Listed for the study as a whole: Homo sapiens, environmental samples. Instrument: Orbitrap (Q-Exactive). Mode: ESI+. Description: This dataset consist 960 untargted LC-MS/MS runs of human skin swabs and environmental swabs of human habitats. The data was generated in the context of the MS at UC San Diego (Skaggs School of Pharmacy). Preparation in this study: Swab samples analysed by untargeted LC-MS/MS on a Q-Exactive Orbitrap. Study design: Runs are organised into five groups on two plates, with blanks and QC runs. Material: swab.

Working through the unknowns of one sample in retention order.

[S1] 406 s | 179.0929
179.0928 20 C8H11N4O+ (precursor)
163.0974 5
162.1023 7
161.0822 6 C8H9N4+
139.0978 10
139.0614 8 C5H7N4O+
138.1023 16
138.0864 7
138.0677 5
137.1072 5
137.0821 100 C6H9N4+
136.0869 16 C7H10N3+
122.0715 8 C6H8N3+
120.0559 7 C6H6N3+
116.9722 7
112.0872 10 C5H10N3+
111.0919 8 C6H11N2+
110.0716 13 C5H8N3+
97.0765 11 C5H9N2+
96.0561 7 C4H6N3+
95.0608 23 C5H7N2+
81.0453 7 C4H5N2+
Likely formula C8H10N4O ([M+H]+, ion C8H11N4O+).

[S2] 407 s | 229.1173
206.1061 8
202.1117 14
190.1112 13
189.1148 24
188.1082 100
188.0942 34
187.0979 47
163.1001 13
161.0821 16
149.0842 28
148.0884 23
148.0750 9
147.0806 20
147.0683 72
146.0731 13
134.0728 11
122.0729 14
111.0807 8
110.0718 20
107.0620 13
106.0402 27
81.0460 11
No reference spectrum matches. Formula: undetermined. Low-mass fragments fit 161.0821 C8H9N4+, 111.0807 C7H11O+, 106.0402 C5H4N3+.

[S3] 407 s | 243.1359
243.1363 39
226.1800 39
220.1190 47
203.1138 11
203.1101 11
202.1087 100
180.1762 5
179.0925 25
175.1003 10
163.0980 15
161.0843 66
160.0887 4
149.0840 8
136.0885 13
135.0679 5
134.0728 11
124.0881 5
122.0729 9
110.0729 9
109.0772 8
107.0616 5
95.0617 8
Ion formula C12H15N6+; adduct and structure open. Another ion of the same compound would help confirm this. Much of the strong signal is not assigned to this ion.

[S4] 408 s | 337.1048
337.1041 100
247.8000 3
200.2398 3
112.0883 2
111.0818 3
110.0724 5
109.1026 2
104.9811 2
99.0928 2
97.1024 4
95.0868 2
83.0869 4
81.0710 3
Tentative composition C18H18NaO5+. A better scan would help confirm this.

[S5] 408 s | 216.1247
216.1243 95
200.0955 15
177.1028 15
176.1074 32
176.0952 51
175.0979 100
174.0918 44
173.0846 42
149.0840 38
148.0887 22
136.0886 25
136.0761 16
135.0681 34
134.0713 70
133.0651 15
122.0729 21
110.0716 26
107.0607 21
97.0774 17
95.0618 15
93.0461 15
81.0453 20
Tentative composition C11H14N5+. This spectrum alone may not be enough to confirm it. Much of the strong signal is not assigned to this ion.

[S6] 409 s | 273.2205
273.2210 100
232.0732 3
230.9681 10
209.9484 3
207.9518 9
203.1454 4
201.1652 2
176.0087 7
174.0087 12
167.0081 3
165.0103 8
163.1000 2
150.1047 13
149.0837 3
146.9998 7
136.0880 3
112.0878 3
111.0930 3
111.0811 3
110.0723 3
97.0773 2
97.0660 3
Tentative composition C19H29O+. A better scan would help confirm this.

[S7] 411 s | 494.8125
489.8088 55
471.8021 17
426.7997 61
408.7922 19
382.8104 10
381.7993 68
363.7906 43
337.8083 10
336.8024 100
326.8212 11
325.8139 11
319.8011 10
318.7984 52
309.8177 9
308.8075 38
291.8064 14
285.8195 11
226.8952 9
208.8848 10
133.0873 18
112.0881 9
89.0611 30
Likely inorganic or metal-containing ion.

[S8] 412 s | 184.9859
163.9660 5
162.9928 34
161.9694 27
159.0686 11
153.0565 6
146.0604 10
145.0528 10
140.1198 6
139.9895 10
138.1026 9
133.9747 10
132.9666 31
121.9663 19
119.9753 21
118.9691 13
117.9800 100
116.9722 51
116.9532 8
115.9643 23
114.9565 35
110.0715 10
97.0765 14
Likely inorganic or metal-containing ion.

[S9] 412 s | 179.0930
179.0928 21 C8H11N4O+ (precursor)
163.0969 6
162.1026 10
161.0820 7 C8H9N4+
139.0977 12
139.0614 9 C5H7N4O+
138.1023 20
138.0859 8
138.0672 6 C6H8N3O+
137.1056 7
137.0821 100 C6H9N4+
136.0869 17 C7H10N3+
122.0716 10 C6H8N3+
120.0559 7 C6H6N3+
116.9722 11
112.0873 13 C5H10N3+
111.0919 8 C6H11N2+
110.0716 15 C5H8N3+
97.0764 12 C5H9N2+
96.0561 8 C4H6N3+
95.0608 24 C5H7N2+
81.0452 6 C4H5N2+
Likely formula C8H10N4O ([M+H]+, ion C8H11N4O+).

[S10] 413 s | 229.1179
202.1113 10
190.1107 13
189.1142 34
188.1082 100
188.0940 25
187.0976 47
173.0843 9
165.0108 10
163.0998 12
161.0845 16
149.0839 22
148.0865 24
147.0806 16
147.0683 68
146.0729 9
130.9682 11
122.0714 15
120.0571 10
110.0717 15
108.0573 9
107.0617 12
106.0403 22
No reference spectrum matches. Formula: undetermined. Low-mass fragments fit 148.0865 C8H10N3+, 122.0714 C6H8N3+.

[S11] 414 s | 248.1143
220.1189 21 C10H14N5O+
207.0904 9
205.1222 10
202.1087 16 C10H12N5+
180.0984 10
179.0928 74 C8H11N4O+
165.1157 9
165.0792 11 C9H11NO2+•
162.0882 9
161.0822 100 C8H9N4+
150.1045 8
149.0837 7
138.1040 9
137.0839 68 C8H11NO+•
125.0726 11
124.0872 44 C6H10N3+
122.0729 8
112.0884 12
110.0726 11
109.0774 9
95.0619 10
91.0557 21
Tentative composition C11H14N5O2+.

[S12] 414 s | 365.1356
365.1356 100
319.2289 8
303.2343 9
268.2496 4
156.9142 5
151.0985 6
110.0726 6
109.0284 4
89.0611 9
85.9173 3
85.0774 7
Ion formula C20H22NaO5+; adduct and structure open. Another ion of the same compound would help confirm this.

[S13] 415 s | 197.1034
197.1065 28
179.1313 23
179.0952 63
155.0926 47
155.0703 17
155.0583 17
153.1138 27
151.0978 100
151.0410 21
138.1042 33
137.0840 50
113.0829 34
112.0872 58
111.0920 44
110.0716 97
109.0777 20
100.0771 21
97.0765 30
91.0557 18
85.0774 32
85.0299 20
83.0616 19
Likely formula C8H12N4O2 ([M+H]+, ion C8H13N4O2+).

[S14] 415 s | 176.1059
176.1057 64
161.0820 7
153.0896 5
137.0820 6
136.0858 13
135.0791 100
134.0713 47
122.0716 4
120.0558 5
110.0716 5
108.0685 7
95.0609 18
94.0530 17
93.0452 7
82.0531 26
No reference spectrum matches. Formula: undetermined. Low-mass fragments fit 161.0820 C8H9N4+, 137.0820 C6H9N4+, 134.0713 C7H8N3+.

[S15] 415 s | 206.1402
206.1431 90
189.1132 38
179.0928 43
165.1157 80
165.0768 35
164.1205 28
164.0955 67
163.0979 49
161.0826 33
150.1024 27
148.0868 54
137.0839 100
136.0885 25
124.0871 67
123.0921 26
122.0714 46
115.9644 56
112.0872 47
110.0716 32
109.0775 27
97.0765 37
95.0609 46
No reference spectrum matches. Formula: undetermined. Mass differences fit NH3 to 189.1132, C2H7N to 161.0826. Low-mass fragments fit 163.0979 C8H11N4+, 150.1024 C8H12N3+, 148.0868 C8H10N3+, 124.0871 C6H10N3+, 123.0921 C7H11N2+, 122.0714 C6H8N3+, 112.0872 C5H10N3+, 97.0765 C5H9N2+, 95.0609 C5H7N2+.

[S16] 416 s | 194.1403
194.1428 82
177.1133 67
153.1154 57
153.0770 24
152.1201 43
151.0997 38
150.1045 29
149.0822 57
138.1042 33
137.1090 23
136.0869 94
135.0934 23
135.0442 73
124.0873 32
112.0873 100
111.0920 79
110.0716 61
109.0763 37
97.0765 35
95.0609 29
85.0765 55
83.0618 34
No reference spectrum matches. Ranked ion formulas (unconfirmed): C9H16N5+ 0.65. Top candidate: [M+H]+ of C9H15N5. Under C9H16N5+: assigned ions: 149.0822 C7H9N4+, 136.0869 C7H10N3+, 124.0873 C6H10N3+, 112.0873 C5H10N3+, 111.0920 C6H11N2+, 110.0716 C5H8N3+, 109.0763 C6H9N2+, 97.0765 C5H9N2+, 95.0609 C5H7N2+, 85.0765 C4H9N2+. Mass differences fit NH3 to 177.1133, C2H7N to 149.0822.

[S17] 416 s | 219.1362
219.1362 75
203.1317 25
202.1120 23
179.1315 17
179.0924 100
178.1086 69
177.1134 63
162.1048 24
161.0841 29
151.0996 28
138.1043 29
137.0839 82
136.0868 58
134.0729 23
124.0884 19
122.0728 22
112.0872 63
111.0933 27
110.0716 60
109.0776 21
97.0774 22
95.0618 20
Tentative composition C10H15N6+. Another ion of the same compound would help confirm this.

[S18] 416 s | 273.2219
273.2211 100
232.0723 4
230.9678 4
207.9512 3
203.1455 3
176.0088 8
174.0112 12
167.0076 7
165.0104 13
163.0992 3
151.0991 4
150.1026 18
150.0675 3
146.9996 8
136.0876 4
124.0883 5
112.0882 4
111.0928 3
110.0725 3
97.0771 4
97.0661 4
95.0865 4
Tentative composition C19H29O+. A better scan would help confirm this.

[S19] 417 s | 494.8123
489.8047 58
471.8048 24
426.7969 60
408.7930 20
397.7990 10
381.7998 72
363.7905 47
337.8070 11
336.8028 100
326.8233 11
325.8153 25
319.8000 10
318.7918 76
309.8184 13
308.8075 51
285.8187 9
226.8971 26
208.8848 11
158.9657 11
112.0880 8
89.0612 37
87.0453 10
Likely inorganic or metal-containing ion.

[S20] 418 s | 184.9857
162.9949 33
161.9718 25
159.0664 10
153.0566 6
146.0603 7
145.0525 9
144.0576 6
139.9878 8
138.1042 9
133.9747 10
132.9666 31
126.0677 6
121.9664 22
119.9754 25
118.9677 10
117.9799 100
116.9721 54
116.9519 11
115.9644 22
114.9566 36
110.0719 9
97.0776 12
Likely inorganic or metal-containing ion.

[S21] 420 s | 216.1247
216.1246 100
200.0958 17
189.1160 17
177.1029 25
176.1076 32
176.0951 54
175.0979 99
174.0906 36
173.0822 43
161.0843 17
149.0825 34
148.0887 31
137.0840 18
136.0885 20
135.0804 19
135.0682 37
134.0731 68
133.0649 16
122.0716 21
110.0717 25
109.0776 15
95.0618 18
Ion formula C11H14N5+; adduct and structure open. A better scan would help confirm this. Much of the strong signal is not assigned to this ion.

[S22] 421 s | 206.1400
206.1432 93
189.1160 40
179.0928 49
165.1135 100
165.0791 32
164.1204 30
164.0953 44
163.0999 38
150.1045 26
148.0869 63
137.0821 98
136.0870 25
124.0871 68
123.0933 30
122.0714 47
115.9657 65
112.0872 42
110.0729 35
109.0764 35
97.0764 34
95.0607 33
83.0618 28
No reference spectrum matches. Ranked ion formulas (unconfirmed): C10H16N5+ 0.59. Under C10H16N5+: fragment formulas: 165.1135 C8H13N4+, 148.0869 C8H10N3+, 137.0821 C6H9N4+, 136.0870 C7H10N3+, 124.0871 C6H10N3+, 122.0714 C6H8N3+, 112.0872 C5H10N3+, 109.0764 C6H9N2+, 97.0764 C5H9N2+, 95.0607 C5H7N2+.
